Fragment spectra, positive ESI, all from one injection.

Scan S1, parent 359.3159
341.3051 100
71.0863 30 C5H11+
95.0861 30 C7H11+
57.0707 28 C4H9+
267.2680 25
85.1018 19 C6H13+
83.0861 18 C6H11+
109.1014 14 C8H13+
81.0706 12 C6H9+
97.1013 12 C7H13+
Call: Likely the lipid MG 18:0 (C21H42O4, [M+H]+). Estimated probability 0.75. Observed at 2092 s.

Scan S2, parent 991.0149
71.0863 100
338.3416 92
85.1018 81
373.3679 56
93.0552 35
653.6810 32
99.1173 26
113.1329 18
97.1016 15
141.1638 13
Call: Low-mass fragments fit 113.1329 C8H17+, 99.1173 C7H15+, 97.1016 C7H13+, 93.0552 C3H9O3+, 85.1018 C6H13+, 71.0863 C5H11+. Observed at 2128 s.

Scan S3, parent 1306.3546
373.3676 100
653.6813 62
93.0552 33 C3H9O3+
127.1485 27 C9H19+
141.1638 24 C10H21+
99.1173 24 C7H15+
197.2268 22 C14H29+
97.1017 20 C7H13+
113.1327 18 C8H17+
111.1173 18 C8H15+
Call: Likely formula C43H88O3 ([2M+H]+, ion C86H177O6+). Another ion of the same compound would help confirm this. Estimated probability 0.85. Observed at 2117 s.

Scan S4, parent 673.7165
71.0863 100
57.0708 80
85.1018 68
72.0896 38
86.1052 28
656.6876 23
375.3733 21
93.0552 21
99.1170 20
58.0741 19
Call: Low-mass fragments fit 99.1170 C7H15+, 93.0552 C3H9O3+, 85.1018 C6H13+, 71.0863 C5H11+. Observed at 2124 s.

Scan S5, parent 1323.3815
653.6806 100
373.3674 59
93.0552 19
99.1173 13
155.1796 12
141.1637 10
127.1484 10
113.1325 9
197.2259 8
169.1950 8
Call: Composition C86H180NO6+; not identified further. Another ion of the same compound would help confirm this. Observed at 2116 s.

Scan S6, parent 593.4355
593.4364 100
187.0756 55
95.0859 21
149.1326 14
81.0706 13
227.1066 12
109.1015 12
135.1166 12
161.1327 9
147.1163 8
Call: Low-mass fragments fit 161.1327 C12H17+, 149.1326 C11H17+, 109.1015 C8H13+, 95.0859 C7H11+, 81.0706 C6H9+. Observed at 2146 s.

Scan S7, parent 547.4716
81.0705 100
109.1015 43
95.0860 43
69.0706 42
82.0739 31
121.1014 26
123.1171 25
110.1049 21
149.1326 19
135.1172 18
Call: Ranked ion formulas (unconfirmed): C35H63O4+ 0.70. Under C35H63O4+: main product ions: 149.1326 C11H17+, 135.1172 C10H15+, 123.1171 C9H15+, 121.1014 C9H13+, 109.1015 C8H13+, 95.0860 C7H11+, 81.0705 C6H9+, 69.0706 C5H9+. Observed at 2067 s.

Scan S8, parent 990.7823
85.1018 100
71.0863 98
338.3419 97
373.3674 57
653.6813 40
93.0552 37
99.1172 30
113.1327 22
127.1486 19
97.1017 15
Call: Low-mass fragments fit 127.1486 C9H19+, 113.1327 C8H17+, 99.1172 C7H15+, 97.1017 C7H13+, 93.0552 C3H9O3+, 85.1018 C6H13+, 71.0863 C5H11+. Observed at 2124 s.

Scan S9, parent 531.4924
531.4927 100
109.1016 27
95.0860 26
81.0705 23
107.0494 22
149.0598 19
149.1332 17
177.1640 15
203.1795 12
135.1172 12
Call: Ranked ion formulas (unconfirmed): C39H63+ 0.40. Low-mass fragments fit 149.1332 C11H17+, 135.1172 C10H15+, 109.1016 C8H13+, 107.0494 C7H7O+, 95.0860 C7H11+, 81.0705 C6H9+. Observed at 2146 s.

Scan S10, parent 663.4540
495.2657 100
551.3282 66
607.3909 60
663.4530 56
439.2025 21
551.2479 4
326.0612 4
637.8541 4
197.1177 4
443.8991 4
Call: [M+H]+ of C42H63O4P, probably Tris(2,4-di-tert-butylphenyl)phosphate, CC(C)(C)c1ccc(OP(=O)(Oc2ccc(C(C)(C)C)cc2C(C)(C)C)Oc2ccc(C(C)(C)C)cc2C(C)(C)C)c(C(C)(C)C)c1. Observed at 2137 s.

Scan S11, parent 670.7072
71.0863 100 C5H11+
85.1018 82 C6H13+
57.0708 74 C4H9+
373.3673 36
93.0551 31 C3H9O3+
99.1173 27 C7H15+
653.6805 18
113.1329 18 C8H17+
127.1483 13 C9H19+
141.1637 11 C10H21+
Call: Tentatively Archaeol, CC(C)CCCC(C)CCCC(C)CCCC(C)CCOCC(CO)OCCC(C)CCCC(C)CCCC(C)CCCC(C)C or a related isomer (C43H88O3, [M+NH4]+). Likely class: Prenol lipids. Estimated probability 0.51. Observed at 2116 s.
Possible structures for C43H88O3 [M+NH4]+ (probability): 0.38 Archaeol, CC(C)CCCC(C)CCCC(C)CCCC(C)CCOCC(CO)OCCC(C)CCCC(C)CCCC(C)CCCC(C)C; 0.62 something else

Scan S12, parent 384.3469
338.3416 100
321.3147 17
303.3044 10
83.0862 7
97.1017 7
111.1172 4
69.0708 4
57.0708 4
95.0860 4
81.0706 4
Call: Composition C23H46NO3+; not identified further. Observed at 2122 s.

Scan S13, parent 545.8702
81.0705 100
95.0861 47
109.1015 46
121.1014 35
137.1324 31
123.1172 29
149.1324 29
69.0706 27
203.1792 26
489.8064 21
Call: Low-mass fragments fit 123.1172 C9H15+, 121.1014 C9H13+, 109.1015 C8H13+, 95.0861 C7H11+, 81.0705 C6H9+, 69.0706 C5H9+. Observed at 2099 s.

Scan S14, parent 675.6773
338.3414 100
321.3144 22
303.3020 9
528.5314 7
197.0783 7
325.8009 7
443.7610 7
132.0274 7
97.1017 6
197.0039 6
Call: The ion at 338.3414 would be the monomer if this is a proton-bound dimer. Low-mass fragments fit 97.1017 C7H13+. Observed at 2100 s.

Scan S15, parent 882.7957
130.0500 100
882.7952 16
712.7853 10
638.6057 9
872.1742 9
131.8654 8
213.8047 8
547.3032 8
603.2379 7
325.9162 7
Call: Low-mass fragments fit 130.0500 C5H8NO3+. Observed at 2101 s.

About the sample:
Source: Natronolimnobius baerhuensis
Acquired on: Q Exactive
Strain: JCM 12253
Material: archaeal cells, intact polar lipids
Data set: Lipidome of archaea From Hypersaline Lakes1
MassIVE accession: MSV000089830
